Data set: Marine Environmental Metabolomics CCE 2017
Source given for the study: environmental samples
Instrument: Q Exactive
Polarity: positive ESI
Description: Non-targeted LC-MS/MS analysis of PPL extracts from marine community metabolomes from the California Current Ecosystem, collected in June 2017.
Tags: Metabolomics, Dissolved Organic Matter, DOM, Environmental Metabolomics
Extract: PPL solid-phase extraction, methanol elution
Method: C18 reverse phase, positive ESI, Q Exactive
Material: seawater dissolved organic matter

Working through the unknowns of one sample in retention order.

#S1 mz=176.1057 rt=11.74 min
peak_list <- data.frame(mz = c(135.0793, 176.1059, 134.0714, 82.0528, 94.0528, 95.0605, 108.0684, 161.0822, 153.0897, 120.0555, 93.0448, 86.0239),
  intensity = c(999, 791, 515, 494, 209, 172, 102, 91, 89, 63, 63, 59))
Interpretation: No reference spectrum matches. Formula: undetermined. Fragments with one fitting formula: 161.0822 C8H9N4+, 134.0714 C7H8N3+, 120.0555 C6H6N3+.

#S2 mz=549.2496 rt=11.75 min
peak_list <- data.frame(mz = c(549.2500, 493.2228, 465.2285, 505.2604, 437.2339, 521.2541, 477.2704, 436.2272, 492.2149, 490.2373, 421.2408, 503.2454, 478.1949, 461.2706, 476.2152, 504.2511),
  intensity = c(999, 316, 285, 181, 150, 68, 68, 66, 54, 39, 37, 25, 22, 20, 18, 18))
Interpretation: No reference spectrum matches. Formula candidates: C33H33N4O4+ (score 0.49, explains 86%); C27H42NaO8S+ (score 0.21, explains 86%). Neutral losses: CO to 521.2541, CO2 to 505.2604.

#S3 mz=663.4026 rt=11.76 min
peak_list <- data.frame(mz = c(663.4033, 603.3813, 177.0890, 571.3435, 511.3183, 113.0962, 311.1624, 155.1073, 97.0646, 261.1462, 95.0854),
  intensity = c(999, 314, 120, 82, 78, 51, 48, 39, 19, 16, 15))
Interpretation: Ion C42H56NaO5+, likely [M+Na]+ of C42H56O5; structure open. Class: Prenol lipids. Estimated probability 0.82.
Chance of each structure for C42H56O5 [M+Na]+: Crassostreaxanthin A acetate, CC(=O)CC1CC(C)C(C)(CC(=O)C(C)=CC=CC(C)=CC=CC=C(C)C=CC=C(C)C#CC2=C(C)CC(OC(C)=O)CC2(C)C)O1 (33%); other (67%)
Peak formulas, by exact mass: 95.0854: C7H11+; 97.0646: C6H9O+; 113.0962: C7H13O+; 155.1073: C9H15O2+; 177.0890: C9H14NaO2+; 261.1462: C14H22NaO3+; 311.1624: C18H24NaO3+; 511.3183: C33H44NaO3+; 571.3435: C37H47O5+; 603.3813: C40H52NaO3+; 663.4033: C42H56NaO5+ precursor

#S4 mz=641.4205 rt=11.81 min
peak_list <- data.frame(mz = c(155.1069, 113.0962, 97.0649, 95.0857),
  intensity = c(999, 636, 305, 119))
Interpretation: Tentatively Crassostreaxanthin A acetate, CC(=O)CC1CC(C)C(C)(CC(=O)C(C)=CC=CC(C)=CC=CC=C(C)C=CC=C(C)C#CC2=C(C)CC(OC(C)=O)CC2(C)C)O1 (C42H56O5, [M+H]+). Estimated probability 0.66.
Chance of each structure for C42H56O5 [M+H]+: Crassostreaxanthin A acetate, CC(=O)CC1CC(C)C(C)(CC(=O)C(C)=CC=CC(C)=CC=CC=C(C)C=CC=C(C)C#CC2=C(C)CC(OC(C)=O)CC2(C)C)O1 (66%); other (34%)
Peak formulas, by exact mass: 95.0857: C7H11+; 97.0649: C6H9O+; 113.0962: C7H13O+; 155.1069: C9H15O2+

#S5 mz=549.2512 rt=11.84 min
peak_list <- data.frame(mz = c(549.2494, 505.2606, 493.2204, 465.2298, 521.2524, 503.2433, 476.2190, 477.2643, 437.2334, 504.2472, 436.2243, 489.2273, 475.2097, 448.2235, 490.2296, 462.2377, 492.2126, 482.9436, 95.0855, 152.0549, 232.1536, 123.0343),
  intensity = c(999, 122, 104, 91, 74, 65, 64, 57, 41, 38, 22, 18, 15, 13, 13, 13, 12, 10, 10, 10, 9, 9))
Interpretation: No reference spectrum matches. Formula: undetermined. Neutral losses: CO2 to 505.2606. Fragments with one fitting formula: 95.0855 C7H11+.

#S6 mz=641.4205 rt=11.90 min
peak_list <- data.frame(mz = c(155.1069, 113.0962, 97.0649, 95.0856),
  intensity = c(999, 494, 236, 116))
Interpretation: Tentatively Crassostreaxanthin A acetate, CC(=O)CC1CC(C)C(C)(CC(=O)C(C)=CC=CC(C)=CC=CC=C(C)C=CC=C(C)C#CC2=C(C)CC(OC(C)=O)CC2(C)C)O1 (C42H56O5, [M+H]+). Estimated probability 0.66.
Chance of each structure for C42H56O5 [M+H]+: Crassostreaxanthin A acetate, CC(=O)CC1CC(C)C(C)(CC(=O)C(C)=CC=CC(C)=CC=CC=C(C)C=CC=C(C)C#CC2=C(C)CC(OC(C)=O)CC2(C)C)O1 (66%); other (34%)
Peak formulas, by exact mass: 95.0856: C7H11+; 97.0649: C6H9O+; 113.0962: C7H13O+; 155.1069: C9H15O2+

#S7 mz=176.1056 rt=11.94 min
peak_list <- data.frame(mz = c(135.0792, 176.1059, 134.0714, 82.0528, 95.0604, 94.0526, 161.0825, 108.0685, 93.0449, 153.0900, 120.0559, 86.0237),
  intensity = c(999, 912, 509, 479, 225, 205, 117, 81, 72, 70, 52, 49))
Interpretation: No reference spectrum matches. Formula: undetermined. Fragments with one fitting formula: 161.0825 C8H9N4+, 134.0714 C7H8N3+, 120.0559 C6H6N3+.

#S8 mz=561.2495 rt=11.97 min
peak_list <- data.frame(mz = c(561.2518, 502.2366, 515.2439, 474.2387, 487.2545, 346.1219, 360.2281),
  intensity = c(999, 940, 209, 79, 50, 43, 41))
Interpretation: Tentative composition C34H33N4O4+. Class: Tetrapyrroles and derivatives. A better scan would help confirm this. Estimated probability 0.77.
Peak formulas, by exact mass: 515.2439: C33H31N4O2+; 561.2518: C34H33N4O4+ precursor

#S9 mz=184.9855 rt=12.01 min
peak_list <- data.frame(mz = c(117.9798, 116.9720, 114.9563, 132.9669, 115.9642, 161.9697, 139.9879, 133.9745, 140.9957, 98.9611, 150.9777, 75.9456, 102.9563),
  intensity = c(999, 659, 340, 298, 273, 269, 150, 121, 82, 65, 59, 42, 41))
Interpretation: Likely inorganic or metal-containing ion. Estimated probability 0.80.

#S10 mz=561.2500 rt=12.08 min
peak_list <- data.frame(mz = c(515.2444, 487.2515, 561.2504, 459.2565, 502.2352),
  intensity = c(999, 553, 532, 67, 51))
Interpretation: Tentative composition C34H33N4O4+. Estimated probability 0.66.
Peak formulas, by exact mass: 515.2444: C33H31N4O2+; 561.2504: C34H33N4O4+ precursor

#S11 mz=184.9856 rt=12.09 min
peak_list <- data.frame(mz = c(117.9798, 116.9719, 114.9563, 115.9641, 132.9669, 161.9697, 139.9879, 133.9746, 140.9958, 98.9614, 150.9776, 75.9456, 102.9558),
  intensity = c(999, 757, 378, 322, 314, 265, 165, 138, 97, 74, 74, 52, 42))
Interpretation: Likely inorganic or metal-containing ion. Estimated probability 0.80.

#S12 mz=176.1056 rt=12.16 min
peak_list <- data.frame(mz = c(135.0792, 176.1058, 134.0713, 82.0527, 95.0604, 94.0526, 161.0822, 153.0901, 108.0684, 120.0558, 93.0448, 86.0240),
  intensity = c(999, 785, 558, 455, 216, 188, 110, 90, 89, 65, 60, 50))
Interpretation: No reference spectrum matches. Formula: undetermined. Fragments with one fitting formula: 161.0822 C8H9N4+, 134.0713 C7H8N3+, 120.0558 C6H6N3+.

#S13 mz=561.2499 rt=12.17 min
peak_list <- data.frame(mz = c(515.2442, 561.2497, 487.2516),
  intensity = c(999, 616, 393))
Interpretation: Tentative composition C34H33N4O4+. Estimated probability 0.66.
Peak formulas, by exact mass: 515.2442: C33H31N4O2+; 561.2497: C34H33N4O4+ precursor

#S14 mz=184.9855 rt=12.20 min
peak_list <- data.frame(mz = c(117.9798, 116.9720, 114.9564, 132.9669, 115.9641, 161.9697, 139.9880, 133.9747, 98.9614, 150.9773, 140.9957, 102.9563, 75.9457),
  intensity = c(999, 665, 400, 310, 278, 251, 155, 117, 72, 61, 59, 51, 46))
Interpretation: Likely inorganic or metal-containing ion. Estimated probability 0.80.

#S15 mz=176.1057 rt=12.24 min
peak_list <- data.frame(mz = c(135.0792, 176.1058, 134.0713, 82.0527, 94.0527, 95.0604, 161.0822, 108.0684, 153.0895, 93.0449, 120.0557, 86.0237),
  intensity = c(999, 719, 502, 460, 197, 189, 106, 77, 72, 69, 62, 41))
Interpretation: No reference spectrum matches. Formula: undetermined. Fragments with one fitting formula: 161.0822 C8H9N4+, 134.0713 C7H8N3+, 120.0557 C6H6N3+.

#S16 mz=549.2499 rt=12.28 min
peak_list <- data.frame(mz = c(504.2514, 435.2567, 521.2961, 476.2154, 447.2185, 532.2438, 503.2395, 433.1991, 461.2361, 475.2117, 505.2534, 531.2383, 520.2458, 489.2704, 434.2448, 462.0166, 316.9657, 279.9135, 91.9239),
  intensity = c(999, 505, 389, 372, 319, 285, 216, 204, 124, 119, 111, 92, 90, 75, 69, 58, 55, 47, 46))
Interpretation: Tentative composition C33H33N4O4+. Class: Tetrapyrroles and derivatives. Estimated probability 0.56.
Chance of each structure for C33H32N4O4 [M+H]+: C=Cc1c(C)c2cc3nc4c5c6nc(cc7[nH]c(cc1[nH]2)c(C)c7CC)C(C)=C6C(=O)OC5(O)C(=O)CCC4C3C (29%); C=Cc1c(C)c2cc3[nH]c(cc4nc(cc5nc(cc1[nH]2)C(C)=C5CC(=O)O)C(CCC(=O)O)=C4C)c(C)c3C=C (6%); C=CC1=C(C)c2cc3[nH]c(cc4cc(CCC(=O)O)c(cc5nc(cc1n2)C(C)=C5CCC(=O)O)[nH]4)c(C)c3C=C (5%); other (60%)
Peak formulas, by exact mass: 433.1991: C25H27N3O4+•; 435.2567: C31H33NO+•; 447.2185: C29H27N4O+; 461.2361: C32H31NO2+•; 475.2117: C30H27N4O2+; 504.2514: C32H32N4O2+•; 531.2383: C33H31N4O3+

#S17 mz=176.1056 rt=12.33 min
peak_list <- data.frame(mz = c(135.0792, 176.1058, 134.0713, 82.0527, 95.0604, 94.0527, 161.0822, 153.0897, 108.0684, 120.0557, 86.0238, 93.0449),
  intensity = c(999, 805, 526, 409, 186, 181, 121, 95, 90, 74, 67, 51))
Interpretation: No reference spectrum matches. Formula: undetermined. Fragments with one fitting formula: 161.0822 C8H9N4+, 134.0713 C7H8N3+, 120.0557 C6H6N3+.

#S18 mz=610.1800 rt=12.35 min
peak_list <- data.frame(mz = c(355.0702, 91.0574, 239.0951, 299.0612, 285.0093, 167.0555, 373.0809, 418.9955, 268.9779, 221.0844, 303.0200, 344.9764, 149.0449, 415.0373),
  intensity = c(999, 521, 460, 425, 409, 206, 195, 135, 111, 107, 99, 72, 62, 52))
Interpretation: Likely siloxane background ion. Estimated probability 0.95.

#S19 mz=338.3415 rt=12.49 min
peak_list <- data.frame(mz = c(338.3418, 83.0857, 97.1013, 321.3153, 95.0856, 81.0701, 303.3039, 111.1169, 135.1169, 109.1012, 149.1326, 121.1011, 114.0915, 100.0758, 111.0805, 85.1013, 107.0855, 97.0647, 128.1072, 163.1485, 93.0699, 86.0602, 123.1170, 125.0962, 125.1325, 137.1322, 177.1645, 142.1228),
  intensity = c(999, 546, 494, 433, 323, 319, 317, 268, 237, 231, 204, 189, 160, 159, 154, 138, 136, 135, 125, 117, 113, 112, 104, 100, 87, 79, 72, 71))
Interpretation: Ion C22H44NO+, likely [M+H]+ of C22H43NO; structure open. Class: Fatty Acyls. Estimated probability 0.98.
Peak formulas, by exact mass: 81.0701: C6H9+; 83.0857: C6H11+; 85.1013: C6H13+; 86.0602: C4H8NO+; 93.0699: C7H9+; 95.0856: C7H11+; 97.0647: C6H9O+; 97.1013: C7H13+; 100.0758: C5H10NO+; 107.0855: C8H11+; 109.1012: C8H13+; 111.0805: C7H11O+; 111.1169: C8H15+; 114.0915: C6H12NO+; 121.1011: C9H13+; 123.1170: C9H15+; 125.0962: C8H13O+; 125.1325: C9H17+; 128.1072: C7H14NO+; 135.1169: C10H15+; 137.1322: C10H17+; 142.1228: C8H16NO+; 149.1326: C11H17+; 163.1485: C12H19+; 177.1645: C13H21+; 303.3039: C22H39+; 321.3153: C22H41O+; 338.3418: C22H44NO+ precursor
